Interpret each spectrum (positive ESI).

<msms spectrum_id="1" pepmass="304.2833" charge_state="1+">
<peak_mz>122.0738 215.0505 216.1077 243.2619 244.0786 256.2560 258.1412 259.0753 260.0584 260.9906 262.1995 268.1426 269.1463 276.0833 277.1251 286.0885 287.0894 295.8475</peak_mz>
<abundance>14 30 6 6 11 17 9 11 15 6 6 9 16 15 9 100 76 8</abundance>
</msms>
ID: Composition C17H38NO3+; not identified further. A better scan would help confirm this. Much of the strong signal is not assigned to this ion. tR 0.4 min.

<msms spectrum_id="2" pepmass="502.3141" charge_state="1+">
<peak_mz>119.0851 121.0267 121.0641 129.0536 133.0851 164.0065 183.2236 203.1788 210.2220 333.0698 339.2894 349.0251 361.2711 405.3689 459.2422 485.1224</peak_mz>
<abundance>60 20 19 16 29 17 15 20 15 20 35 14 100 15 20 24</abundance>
<assignment>"C9H11+" "" "C8H9O+" "C6H9O3+" "" "" "" "C15H23+" "" "" "C21H39O3+" "" "C23H37O3+" "" "" ""</assignment>
</msms>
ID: Tentative composition C29H44NO6+. A better scan would help confirm this. tR 0.4 min.

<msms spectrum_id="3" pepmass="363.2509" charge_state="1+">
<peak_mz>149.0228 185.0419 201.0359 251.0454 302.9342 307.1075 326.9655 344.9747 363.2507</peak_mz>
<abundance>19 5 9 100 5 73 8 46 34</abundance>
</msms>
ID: Tentative composition C22H35O4+. Much of the strong signal is not assigned to this ion. tR 0.3 min.

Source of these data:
Species: Homo sapiens
MS platform: LTQ Orbitrap Velos
Preparation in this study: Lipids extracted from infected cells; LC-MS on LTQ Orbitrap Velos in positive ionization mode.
Study design: Lipidomics of human 2B4 cells mock-infected or infected with icSARS-CoV or the icSARS-CoV delta ORF6 mutant at MOI 5. Cells were harvested over a time course from 0 to 72 h post-infection, with replicates per group.
Dose: MOI 5
Method: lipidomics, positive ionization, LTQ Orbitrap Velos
Time: 0 h post-infection
Material: cells
Strain: 2B4
Treatment: icSARS-CoV delta ORF6 mutant infection
Study: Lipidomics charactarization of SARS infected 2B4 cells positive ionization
Tags: proteomics
MassIVE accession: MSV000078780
